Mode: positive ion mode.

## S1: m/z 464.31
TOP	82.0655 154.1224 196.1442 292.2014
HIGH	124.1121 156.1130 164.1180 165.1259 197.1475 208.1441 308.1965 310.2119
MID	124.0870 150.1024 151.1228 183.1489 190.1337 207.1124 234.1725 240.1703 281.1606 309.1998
By mass alone: 164.1180 C9H14N3+, 156.1130 C7H14N3O+, 151.1228 C9H15N2+, 150.1024 C8H12N3+, 124.1121 C8H14N+, 124.0870 C6H10N3+, 82.0655 C5H8N+. Formula: undetermined. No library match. Elutes at 2.6 min.

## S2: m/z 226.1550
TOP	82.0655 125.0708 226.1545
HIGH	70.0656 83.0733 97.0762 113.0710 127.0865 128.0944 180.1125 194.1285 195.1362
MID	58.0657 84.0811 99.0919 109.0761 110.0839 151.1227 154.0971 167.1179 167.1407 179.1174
By mass alone: 154.0971 C7H12N3O+, 151.1227 C9H15N2+, 113.0710 C5H9N2O+, 109.0761 C6H9N2+, 99.0919 C5H11N2+, 97.0762 C5H9N2+, 84.0811 C5H10N+, 82.0655 C5H8N+, 70.0656 C4H8N+, 58.0657 C3H8N+. Formula: undetermined. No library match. Elutes at 2.6 min.

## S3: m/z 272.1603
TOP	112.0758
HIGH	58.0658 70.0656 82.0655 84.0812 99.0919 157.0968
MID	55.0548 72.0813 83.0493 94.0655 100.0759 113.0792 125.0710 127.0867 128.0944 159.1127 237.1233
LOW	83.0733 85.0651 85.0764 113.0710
By mass alone: 127.0867 C6H11N2O+, 125.0710 C6H9N2O+, 112.0758 C6H10NO+, 100.0759 C5H10NO+, 99.0919 C5H11N2+, 94.0655 C6H8N+, 84.0812 C5H10N+, 83.0493 C5H7O+, 82.0655 C5H8N+, 72.0813 C4H10N+, 70.0656 C4H8N+, 58.0658 C3H8N+. Formula: undetermined. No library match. Elutes at 2.6 min.

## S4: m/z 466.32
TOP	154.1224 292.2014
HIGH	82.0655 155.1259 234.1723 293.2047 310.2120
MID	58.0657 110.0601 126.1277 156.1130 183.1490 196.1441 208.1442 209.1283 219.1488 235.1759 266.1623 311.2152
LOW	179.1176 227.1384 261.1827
By mass alone: 156.1130 C7H14N3O+, 126.1277 C8H16N+, 110.0601 C6H8NO+, 82.0655 C5H8N+, 58.0657 C3H8N+. Formula: undetermined. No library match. Elutes at 2.6 min.

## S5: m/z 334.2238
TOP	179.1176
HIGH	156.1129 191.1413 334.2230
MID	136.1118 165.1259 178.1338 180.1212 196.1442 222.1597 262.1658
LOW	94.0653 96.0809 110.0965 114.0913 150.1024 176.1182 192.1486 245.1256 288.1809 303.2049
By mass alone: 156.1129 C7H14N3O+, 136.1118 C9H14N+. Formula: undetermined. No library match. Elutes at 2.6 min.

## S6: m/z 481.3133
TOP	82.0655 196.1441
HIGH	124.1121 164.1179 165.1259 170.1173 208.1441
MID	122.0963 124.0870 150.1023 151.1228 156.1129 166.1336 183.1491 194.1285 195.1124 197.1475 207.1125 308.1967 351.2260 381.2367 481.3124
By mass alone: 166.1336 C9H16N3+, 164.1179 C9H14N3+, 156.1129 C7H14N3O+, 151.1228 C9H15N2+, 150.1023 C8H12N3+, 124.1121 C8H14N+, 124.0870 C6H10N3+, 122.0963 C8H12N+, 82.0655 C5H8N+. Formula: undetermined. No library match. Elutes at 2.6 min.

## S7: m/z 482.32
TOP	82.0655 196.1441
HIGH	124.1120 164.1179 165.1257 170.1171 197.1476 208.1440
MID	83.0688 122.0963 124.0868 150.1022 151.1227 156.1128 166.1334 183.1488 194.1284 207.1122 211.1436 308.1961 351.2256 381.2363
By mass alone: 166.1334 C9H16N3+, 164.1179 C9H14N3+, 156.1128 C7H14N3O+, 151.1227 C9H15N2+, 150.1022 C8H12N3+, 124.1120 C8H14N+, 124.0868 C6H10N3+, 122.0963 C8H12N+, 82.0655 C5H8N+. Formula: undetermined. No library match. Elutes at 2.7 min.

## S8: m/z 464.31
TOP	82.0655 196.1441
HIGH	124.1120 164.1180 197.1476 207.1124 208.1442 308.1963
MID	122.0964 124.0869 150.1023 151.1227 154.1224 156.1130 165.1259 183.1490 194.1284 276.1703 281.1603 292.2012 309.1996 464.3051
By mass alone: 164.1180 C9H14N3+, 156.1130 C7H14N3O+, 151.1227 C9H15N2+, 150.1023 C8H12N3+, 124.1120 C8H14N+, 124.0869 C6H10N3+, 122.0964 C8H12N+, 82.0655 C5H8N+. Formula: undetermined. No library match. Elutes at 2.7 min.

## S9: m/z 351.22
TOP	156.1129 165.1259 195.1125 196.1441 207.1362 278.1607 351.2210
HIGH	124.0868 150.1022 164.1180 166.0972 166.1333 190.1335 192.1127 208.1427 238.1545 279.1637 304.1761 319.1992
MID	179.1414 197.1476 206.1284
By mass alone: 166.1333 C9H16N3+, 166.0972 C8H12N3O+, 164.1180 C9H14N3+, 156.1129 C7H14N3O+, 150.1022 C8H12N3+, 124.0868 C6H10N3+. Formula: undetermined. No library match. Elutes at 2.7 min.

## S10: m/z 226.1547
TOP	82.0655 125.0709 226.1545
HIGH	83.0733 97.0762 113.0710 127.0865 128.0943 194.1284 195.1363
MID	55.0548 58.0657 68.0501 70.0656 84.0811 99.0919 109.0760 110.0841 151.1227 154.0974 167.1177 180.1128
By mass alone: 154.0974 C7H12N3O+, 151.1227 C9H15N2+, 113.0710 C5H9N2O+, 109.0760 C6H9N2+, 99.0919 C5H11N2+, 97.0762 C5H9N2+, 84.0811 C5H10N+, 82.0655 C5H8N+, 70.0656 C4H8N+, 68.0501 C4H6N+, 58.0657 C3H8N+, 55.0548 C4H7+. Formula: undetermined. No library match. Elutes at 2.7 min.

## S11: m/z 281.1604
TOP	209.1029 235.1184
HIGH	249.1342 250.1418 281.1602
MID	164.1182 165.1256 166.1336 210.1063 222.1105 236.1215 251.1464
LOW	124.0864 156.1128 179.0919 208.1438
By mass alone: 166.1336 C9H16N3+, 164.1182 C9H14N3+. Formula: undetermined. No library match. Elutes at 2.7 min.

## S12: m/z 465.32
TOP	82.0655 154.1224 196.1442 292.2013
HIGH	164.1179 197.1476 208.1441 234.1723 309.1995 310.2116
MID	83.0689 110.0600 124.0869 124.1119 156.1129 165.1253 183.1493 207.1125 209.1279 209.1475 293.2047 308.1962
By mass alone: 164.1179 C9H14N3+, 156.1129 C7H14N3O+, 124.1119 C8H14N+, 124.0869 C6H10N3+, 82.0655 C5H8N+. Formula: undetermined. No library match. Elutes at 2.7 min.

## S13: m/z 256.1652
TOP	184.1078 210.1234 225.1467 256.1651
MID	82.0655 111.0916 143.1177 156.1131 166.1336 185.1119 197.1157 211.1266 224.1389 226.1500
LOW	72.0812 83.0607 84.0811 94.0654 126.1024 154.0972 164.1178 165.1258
By mass alone: 166.1336 C9H16N3+, 156.1131 C7H14N3O+, 111.0916 C6H11N2+, 82.0655 C5H8N+. Formula: undetermined. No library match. Elutes at 2.7 min.

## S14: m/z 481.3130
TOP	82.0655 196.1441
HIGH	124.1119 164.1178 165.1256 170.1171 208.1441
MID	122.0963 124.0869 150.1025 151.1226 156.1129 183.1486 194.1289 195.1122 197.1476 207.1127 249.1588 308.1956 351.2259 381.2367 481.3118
By mass alone: 164.1178 C9H14N3+, 156.1129 C7H14N3O+, 151.1226 C9H15N2+, 150.1025 C8H12N3+, 124.1119 C8H14N+, 124.0869 C6H10N3+, 122.0963 C8H12N+, 82.0655 C5H8N+. Formula: undetermined. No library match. Elutes at 2.7 min.

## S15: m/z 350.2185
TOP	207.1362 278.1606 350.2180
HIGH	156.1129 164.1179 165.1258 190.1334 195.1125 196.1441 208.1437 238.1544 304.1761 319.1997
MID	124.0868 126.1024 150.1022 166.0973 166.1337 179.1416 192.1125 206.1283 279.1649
By mass alone: 166.1337 C9H16N3+, 166.0973 C8H12N3O+, 164.1179 C9H14N3+, 156.1129 C7H14N3O+, 150.1022 C8H12N3+, 126.1024 C6H12N3+, 124.0868 C6H10N3+. Formula: undetermined. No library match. Elutes at 2.7 min.

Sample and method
Organism: Euphorbiaceae
Instrument: Q-Exactive Plus
Preparation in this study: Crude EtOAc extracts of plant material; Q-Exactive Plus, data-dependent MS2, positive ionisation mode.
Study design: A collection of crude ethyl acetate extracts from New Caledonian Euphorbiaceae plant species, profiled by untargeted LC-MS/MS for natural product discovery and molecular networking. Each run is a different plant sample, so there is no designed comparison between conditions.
Method: Q-Exactive Plus, ddMS2, positive mode
Material: plant crude extract
Setting: New Caledonia
Extract: ethyl acetate
Study: New Caledonian Euphorbiaceae part1
Tags: euphorbiaceae, new-caledonia
